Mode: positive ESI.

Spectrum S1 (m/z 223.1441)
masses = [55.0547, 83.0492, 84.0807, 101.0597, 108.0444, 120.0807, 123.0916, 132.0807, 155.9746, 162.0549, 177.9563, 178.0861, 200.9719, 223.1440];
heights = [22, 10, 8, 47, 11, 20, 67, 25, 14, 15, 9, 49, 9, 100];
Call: Tentative composition C12H19N2O2+. (p = 0.87). RT = 0.5 min.
Peaks: 223.1440: precursor; 178.0861: C10H12NO2+; 132.0807: C9H10N+; 123.0916: C7H11N2+; 120.0807: C8H10N+; 108.0444: C6H6NO+; 101.0597: C5H9O2+; 84.0807: C5H10N+; 83.0492: C5H7O+; 55.0547: C4H7+

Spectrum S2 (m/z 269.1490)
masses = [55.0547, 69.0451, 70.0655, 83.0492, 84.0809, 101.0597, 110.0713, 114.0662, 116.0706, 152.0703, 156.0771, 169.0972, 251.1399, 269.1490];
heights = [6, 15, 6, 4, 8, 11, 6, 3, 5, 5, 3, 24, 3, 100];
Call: Tentative composition C13H21N2O4+. (p = 0.81). RT = 0.5 min.
Peaks: 269.1490: precursor; 251.1399: C13H19N2O3+; 169.0972: C8H13N2O2+; 152.0703: C8H10NO2+; 116.0706: C5H10NO2+; 101.0597: C5H9O2+; 84.0809: C5H10N+; 83.0492: C5H7O+; 70.0655: C4H8N+; 69.0451: C3H5N2+; 55.0547: C4H7+

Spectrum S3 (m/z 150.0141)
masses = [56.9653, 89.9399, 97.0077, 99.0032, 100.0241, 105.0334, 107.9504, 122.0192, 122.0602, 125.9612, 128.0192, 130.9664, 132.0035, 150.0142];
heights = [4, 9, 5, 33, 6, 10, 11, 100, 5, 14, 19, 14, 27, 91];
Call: Losses from the precursor: H2O to 132.0035, CO to 122.0192. RT = 0.7 min

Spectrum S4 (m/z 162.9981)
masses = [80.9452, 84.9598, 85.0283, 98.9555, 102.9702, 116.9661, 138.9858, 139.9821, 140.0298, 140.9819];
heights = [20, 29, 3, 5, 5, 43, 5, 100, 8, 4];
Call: Reads as inorganic or metal-containing ion. A better scan would help confirm this. (p = 0.78). RT = 0.6 min

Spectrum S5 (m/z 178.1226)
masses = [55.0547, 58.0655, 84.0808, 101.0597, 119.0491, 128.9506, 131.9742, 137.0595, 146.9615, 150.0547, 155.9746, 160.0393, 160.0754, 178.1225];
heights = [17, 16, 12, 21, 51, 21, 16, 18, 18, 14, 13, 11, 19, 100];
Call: Likely formula C11H15NO ([M+H]+, ion C11H16NO+). RT = 0.6 min

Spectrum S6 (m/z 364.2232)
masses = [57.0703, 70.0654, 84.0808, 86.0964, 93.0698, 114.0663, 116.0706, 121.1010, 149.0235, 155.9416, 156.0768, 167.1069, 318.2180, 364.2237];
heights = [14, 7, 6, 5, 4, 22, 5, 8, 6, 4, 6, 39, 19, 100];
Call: Likely formula C19H29N3O4 ([M+H]+, ion C19H30N3O4+). A better scan would help confirm this. (p = 0.79). RT = 0.7 min.
Peaks: 364.2237: precursor; 318.2180: C18H28N3O2+; 167.1069: C10H15O2+; 156.0768: C6H10N3O2+; 149.0235: C8H5O3+; 121.1010: C9H13+; 114.0663: C4H8N3O+; 93.0698: C7H9+; 86.0964: C5H12N+; 84.0808: C5H10N+; 70.0654: C4H8N+; 57.0703: C4H9+

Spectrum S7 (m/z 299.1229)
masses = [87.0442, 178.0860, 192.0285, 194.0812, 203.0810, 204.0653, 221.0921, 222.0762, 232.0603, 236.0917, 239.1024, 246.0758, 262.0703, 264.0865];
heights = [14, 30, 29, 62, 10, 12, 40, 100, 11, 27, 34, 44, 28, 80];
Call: Tentative composition C13H19N2O6+. (p = 0.74). RT = 0.7 min.
Chance of each structure for C13H15NO6 [M+NH4]+: O=C(O)CCc1cc(O)c2n(c1=O)C(C(=O)O)CCC2 0.16; other 0.84
Peaks: 264.0865: C13H14NO5+; 246.0758: C13H12NO4+; 239.1024: C11H15N2O4+; 236.0917: C12H14NO4+; 232.0603: C12H10NO4+; 222.0762: C11H12NO4+; 221.0921: C11H13N2O3+; 204.0653: C11H10NO3+; 203.0810: C11H11N2O2+; 194.0812: C10H12NO3+; 178.0860: C10H12NO2+; 87.0442: C4H7O2+

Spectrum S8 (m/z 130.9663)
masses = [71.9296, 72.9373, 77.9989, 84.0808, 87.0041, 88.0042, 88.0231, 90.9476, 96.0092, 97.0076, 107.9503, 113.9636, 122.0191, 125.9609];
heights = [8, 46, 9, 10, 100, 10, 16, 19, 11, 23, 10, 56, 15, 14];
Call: Reads as iron adduct ion (FeC2H5NO2+). (p = 0.97). RT = 0.7 min

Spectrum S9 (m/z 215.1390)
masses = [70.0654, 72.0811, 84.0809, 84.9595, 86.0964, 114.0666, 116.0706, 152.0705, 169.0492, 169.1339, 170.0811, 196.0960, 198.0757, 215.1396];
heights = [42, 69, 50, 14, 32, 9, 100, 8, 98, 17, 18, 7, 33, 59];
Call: Likely formula C10H18N2O3 ([M+H]+, ion C10H19N2O3+). (p = 0.85). RT = 0.6 min.
Peaks: 215.1396: precursor; 170.0811: C8H12NO3+; 169.1339: C9H17N2O+; 152.0705: C8H10NO2+; 116.0706: C5H10NO2+; 86.0964: C5H12N+; 84.0809: C5H10N+; 72.0811: C4H10N+; 70.0654: C4H8N+

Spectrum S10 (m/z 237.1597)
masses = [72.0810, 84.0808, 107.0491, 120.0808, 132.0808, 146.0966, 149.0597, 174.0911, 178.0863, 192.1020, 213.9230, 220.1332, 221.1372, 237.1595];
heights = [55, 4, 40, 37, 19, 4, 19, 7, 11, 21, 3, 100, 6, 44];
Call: Tentatively N-(4-aminobutyl)-3-(4-hydroxyphenyl)propanimidic acid, NCCCCNC(=O)CCc1ccc(O)cc1 (C13H20N2O2, [M+H]+). (p = 0.63). RT = 0.6 min.
Chance of each structure for C13H20N2O2 [M+H]+: N-(4-aminobutyl)-3-(4-hydroxyphenyl)propanimidic acid, NCCCCNC(=O)CCc1ccc(O)cc1 0.63; N-(4-aminobutyl)-3-(2-hydroxyphenyl)propanamide, NCCCCNC(=O)CCc1ccccc1O 0.05; other 0.32
Peaks: 237.1595: precursor; 220.1332: C13H18NO2+; 192.1020: C11H14NO2+; 178.0863: C10H12NO2+; 174.0911: C11H12NO+; 149.0597: C9H9O2+; 132.0808: C9H10N+; 120.0808: C8H10N+; 107.0491: C7H7O+; 72.0810: C4H10N+

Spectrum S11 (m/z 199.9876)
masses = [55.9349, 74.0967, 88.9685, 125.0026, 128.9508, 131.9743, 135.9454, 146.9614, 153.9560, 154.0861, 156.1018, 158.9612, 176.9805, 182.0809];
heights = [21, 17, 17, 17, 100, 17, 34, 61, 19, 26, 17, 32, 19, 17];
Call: Reads as inorganic or metal-containing ion. (p = 0.80). RT = 0.6 min

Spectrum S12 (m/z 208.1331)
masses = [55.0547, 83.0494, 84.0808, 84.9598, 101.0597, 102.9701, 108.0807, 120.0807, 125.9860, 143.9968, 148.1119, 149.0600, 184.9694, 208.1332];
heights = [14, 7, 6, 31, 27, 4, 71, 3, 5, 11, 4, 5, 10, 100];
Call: Tentative composition C12H18NO2+. (p = 0.89). RT = 0.5 min.
Peaks: 208.1332: precursor; 149.0600: C9H9O2+; 148.1119: C10H14N+; 120.0807: C8H10N+; 108.0807: C7H10N+; 101.0597: C5H9O2+; 84.0808: C5H10N+; 83.0494: C5H7O+; 55.0547: C4H7+

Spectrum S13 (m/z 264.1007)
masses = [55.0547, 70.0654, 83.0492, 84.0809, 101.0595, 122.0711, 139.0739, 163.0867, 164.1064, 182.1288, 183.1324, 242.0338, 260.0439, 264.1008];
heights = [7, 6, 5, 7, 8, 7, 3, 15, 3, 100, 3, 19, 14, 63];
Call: Small ions: 122.0711 C6H8N3+, 101.0595 C5H9O2+, 84.0809 C5H10N+, 83.0492 C5H7O+, 70.0654 C4H8N+, 55.0547 C4H7+. Ranked ion formulas (unconfirmed): C9H18N3O4S+, score 0.22. RT = 0.6 min

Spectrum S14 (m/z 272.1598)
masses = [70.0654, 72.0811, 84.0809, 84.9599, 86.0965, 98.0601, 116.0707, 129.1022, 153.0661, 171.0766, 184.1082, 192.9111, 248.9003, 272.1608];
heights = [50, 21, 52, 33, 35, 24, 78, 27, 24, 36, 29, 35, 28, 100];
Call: Likely formula C12H21N3O4 ([M+H]+, ion C12H22N3O4+). A better scan would help confirm this. (p = 0.84). RT = 0.6 min.
Peaks: 272.1608: precursor; 184.1082: C8H14N3O2+; 171.0766: C7H11N2O3+; 153.0661: C7H9N2O2+; 129.1022: C6H13N2O+; 116.0707: C5H10NO2+; 98.0601: C5H8NO+; 86.0965: C5H12N+; 84.0809: C5H10N+; 72.0811: C4H10N+; 70.0654: C4H8N+

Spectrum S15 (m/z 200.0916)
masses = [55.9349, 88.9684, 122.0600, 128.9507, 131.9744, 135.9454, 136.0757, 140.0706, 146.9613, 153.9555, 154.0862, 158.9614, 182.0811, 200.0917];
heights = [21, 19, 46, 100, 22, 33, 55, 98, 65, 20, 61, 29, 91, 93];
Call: Likely formula C9H13NO4 ([M+H]+, ion C9H14NO4+). RT = 0.5 min

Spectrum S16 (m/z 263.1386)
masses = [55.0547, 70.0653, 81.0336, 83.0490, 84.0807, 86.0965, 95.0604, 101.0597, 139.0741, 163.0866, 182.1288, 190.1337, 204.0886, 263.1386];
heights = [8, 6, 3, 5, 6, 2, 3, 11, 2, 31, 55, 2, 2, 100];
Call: Likely formula C14H18N2O3 ([M+H]+, ion C14H19N2O3+). A better scan would help confirm this. (p = 0.73). RT = 0.7 min.
Peaks: 263.1386: precursor; 163.0866: C9H11N2O+; 101.0597: C5H9O2+; 95.0604: C5H7N2+; 84.0807: C5H10N+; 83.0490: C5H7O+; 81.0336: C5H5O+; 70.0653: C4H8N+; 55.0547: C4H7+

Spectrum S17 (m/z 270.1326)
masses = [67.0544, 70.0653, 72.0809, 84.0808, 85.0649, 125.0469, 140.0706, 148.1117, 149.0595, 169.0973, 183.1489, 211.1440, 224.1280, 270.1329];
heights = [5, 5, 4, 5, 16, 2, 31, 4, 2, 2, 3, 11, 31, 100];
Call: Tentative composition C13H20NO5+. (p = 0.82). RT = 0.7 min.
Peaks: 270.1329: precursor; 224.1280: C12H18NO3+; 149.0595: C9H9O2+; 148.1117: C10H14N+; 140.0706: C7H10NO2+; 85.0649: C5H9O+; 84.0808: C5H10N+; 72.0809: C4H10N+; 70.0653: C4H8N+; 67.0544: C5H7+

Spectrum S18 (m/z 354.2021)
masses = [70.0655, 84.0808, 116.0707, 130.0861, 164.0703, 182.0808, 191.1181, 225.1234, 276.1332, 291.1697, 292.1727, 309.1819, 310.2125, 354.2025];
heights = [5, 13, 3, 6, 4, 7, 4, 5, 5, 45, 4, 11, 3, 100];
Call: Tentative composition C17H28N3O5+. This spectrum alone may not be enough to confirm it. (p = 0.60). RT = 0.6 min.
Peaks: 354.2025: precursor; 310.2125: C16H28N3O3+; 309.1819: C16H25N2O4+; 291.1697: C16H23N2O3+; 276.1332: C14H18N3O3+; 225.1234: C11H17N2O3+; 191.1181: C11H15N2O+; 182.0808: C9H12NO3+; 164.0703: C9H10NO2+; 130.0861: C6H12NO2+; 116.0707: C5H10NO2+; 84.0808: C5H10N+; 70.0655: C4H8N+

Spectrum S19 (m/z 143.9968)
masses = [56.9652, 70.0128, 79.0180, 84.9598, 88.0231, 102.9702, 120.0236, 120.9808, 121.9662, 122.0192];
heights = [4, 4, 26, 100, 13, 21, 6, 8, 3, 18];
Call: Reads as inorganic or metal-containing ion. A better scan would help confirm this. (p = 0.78). RT = 0.7 min

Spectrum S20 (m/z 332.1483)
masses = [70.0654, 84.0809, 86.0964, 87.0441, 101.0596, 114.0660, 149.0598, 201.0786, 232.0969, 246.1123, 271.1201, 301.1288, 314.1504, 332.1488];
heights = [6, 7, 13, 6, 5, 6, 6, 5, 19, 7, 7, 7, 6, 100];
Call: Tentative composition C18H22NO5+. A better scan would help confirm this. (p = 0.71). RT = 0.6 min.
Peaks: 332.1488: precursor; 271.1201: C16H17NO3+•; 246.1123: C14H16NO3+; 232.0969: C13H14NO3+; 201.0786: C12H11NO2+•; 149.0598: C9H9O2+; 101.0596: C5H9O2+; 87.0441: C4H7O2+; 86.0964: C5H12N+; 84.0809: C5H10N+; 70.0654: C4H8N+

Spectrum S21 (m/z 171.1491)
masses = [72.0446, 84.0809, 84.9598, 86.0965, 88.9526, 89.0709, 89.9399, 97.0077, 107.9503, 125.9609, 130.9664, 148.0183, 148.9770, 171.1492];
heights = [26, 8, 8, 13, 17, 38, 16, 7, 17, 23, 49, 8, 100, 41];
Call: Tentative composition C9H19N2O+. Much of the strong signal is not assigned to this ion. RT = 0.6 min

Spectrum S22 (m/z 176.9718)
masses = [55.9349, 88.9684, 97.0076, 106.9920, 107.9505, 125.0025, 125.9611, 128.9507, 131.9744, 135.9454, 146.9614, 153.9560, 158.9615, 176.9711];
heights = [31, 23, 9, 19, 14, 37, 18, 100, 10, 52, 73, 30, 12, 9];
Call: Reads as inorganic or metal-containing ion. (p = 0.80). RT = 0.7 min

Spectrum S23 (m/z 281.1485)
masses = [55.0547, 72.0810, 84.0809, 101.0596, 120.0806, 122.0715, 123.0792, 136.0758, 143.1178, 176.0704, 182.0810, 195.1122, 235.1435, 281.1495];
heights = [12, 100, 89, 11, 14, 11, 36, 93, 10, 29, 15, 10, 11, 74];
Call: [M+H]+ of C14H20N2O4; probably Val-Tyr, CC(C)C(N)C(=O)NC(Cc1ccc(O)cc1)C(=O)O or a near isomer. (p = 0.70). RT = 0.6 min.
Chance of each structure for C14H20N2O4 [M+H]+: Val-Tyr, CC(C)C(N)C(=O)NC(Cc1ccc(O)cc1)C(=O)O 0.70; other 0.30
Peaks: 281.1495: precursor; 235.1435: C13H19N2O2+; 195.1122: C10H15N2O2+; 182.0810: C9H12NO3+; 176.0704: C10H10NO2+; 143.1178: C7H15N2O+; 136.0758: C8H10NO+; 120.0806: C8H10N+; 101.0596: C5H9O2+; 84.0809: C5H10N+; 72.0810: C4H10N+; 55.0547: C4H7+

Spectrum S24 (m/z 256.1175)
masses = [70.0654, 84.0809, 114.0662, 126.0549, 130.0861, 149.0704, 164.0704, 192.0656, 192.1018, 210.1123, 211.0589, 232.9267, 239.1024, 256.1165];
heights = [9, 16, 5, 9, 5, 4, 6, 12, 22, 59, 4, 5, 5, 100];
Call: Tentative composition C12H18NO5+. Likely class: Carboxylic acids and derivatives. (p = 0.70). RT = 0.5 min.
Peaks: 256.1165: precursor; 210.1123: C11H16NO3+; 192.1018: C11H14NO2+; 192.0656: C10H10NO3+; 164.0704: C9H10NO2+; 130.0861: C6H12NO2+; 126.0549: C6H8NO2+; 84.0809: C5H10N+; 70.0654: C4H8N+

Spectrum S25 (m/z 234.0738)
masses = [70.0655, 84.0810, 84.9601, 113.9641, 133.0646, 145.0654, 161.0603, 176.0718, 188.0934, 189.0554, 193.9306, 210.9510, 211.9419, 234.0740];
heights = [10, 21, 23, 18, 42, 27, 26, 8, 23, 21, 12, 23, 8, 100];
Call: The ion is C10H13NNaO4+. This ion alone may not settle the call. RT = 0.7 min

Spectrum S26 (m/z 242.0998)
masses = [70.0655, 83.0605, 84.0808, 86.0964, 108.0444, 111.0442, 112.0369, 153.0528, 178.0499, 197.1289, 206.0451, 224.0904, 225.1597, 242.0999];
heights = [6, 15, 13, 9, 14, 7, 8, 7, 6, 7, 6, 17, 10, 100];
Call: The ion is C9H17NNaO5+. (p = 1.00). RT = 0.6 min.
Peaks: 242.0999: precursor; 153.0528: C6H10NaO3+; 112.0369: C3H7NNaO2+; 111.0442: C6H7O2+; 108.0444: C6H6NO+; 86.0964: C5H12N+; 84.0808: C5H10N+; 70.0655: C4H8N+

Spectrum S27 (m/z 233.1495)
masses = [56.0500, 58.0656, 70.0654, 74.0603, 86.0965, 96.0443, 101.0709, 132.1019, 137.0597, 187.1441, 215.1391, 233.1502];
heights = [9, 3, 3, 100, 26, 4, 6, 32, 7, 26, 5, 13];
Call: Likely formula C10H20N2O4 ([M+H]+, ion C10H21N2O4+). Likely class: Carboxylic acids and derivatives. (p = 0.98). RT = 0.5 min.
Chance of each structure for C10H20N2O4 [M+H]+: Threonylleucine, CC(C)CC(NC(=O)C(N)C(C)O)C(=O)O 0.30; Thr-Ile, CCC(C)C(NC(=O)C(N)C(C)O)C(=O)O 0.10; other 0.60
Peaks: 233.1502: precursor; 215.1391: C10H19N2O3+; 187.1441: C9H19N2O2+; 137.0597: C8H9O2+; 132.1019: C6H14NO2+; 101.0709: C4H9N2O+; 86.0965: C5H12N+; 74.0603: C3H8NO+; 56.0500: C3H6N+

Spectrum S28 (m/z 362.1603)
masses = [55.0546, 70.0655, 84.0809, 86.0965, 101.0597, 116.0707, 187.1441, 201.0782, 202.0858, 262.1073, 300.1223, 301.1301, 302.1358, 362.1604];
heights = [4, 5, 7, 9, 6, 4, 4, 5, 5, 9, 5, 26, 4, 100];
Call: Small ions: 116.0707 C5H10NO2+, 101.0597 C5H9O2+, 86.0965 C5H12N+, 84.0809 C5H10N+, 70.0655 C4H8N+, 55.0546 C4H7+. Often a marker: 84.0809 (lysine or pipecolate immonium), 70.0655 (proline immonium); isomers are possible. RT = 0.5 min

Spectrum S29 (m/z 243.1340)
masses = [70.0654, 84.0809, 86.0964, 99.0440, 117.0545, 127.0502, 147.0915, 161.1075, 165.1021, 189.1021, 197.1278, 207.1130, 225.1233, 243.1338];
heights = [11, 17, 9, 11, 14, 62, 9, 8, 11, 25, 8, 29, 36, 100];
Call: Likely formula C11H18N2O4 ([M+H]+, ion C11H19N2O4+). (p = 0.76). RT = 0.5 min.
Peaks: 243.1338: precursor; 225.1233: C11H17N2O3+; 207.1130: C11H15N2O2+; 197.1278: C10H17N2O2+; 189.1021: C11H13N2O+; 165.1021: C9H13N2O+; 161.1075: C10H13N2+; 147.0915: C9H11N2+; 127.0502: C5H7N2O2+; 117.0545: C5H9O3+; 99.0440: C5H7O2+; 86.0964: C5H12N+; 84.0809: C5H10N+; 70.0654: C4H8N+

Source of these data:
Species: Mus musculus
Mass spectrometer: Q Exactive
Preparation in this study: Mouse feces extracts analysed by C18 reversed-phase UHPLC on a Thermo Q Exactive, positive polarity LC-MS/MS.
Sample metadata: genotype: wild type; medium: normal chow diet; material: feces
Title: SEED - Fpr1
Keywords: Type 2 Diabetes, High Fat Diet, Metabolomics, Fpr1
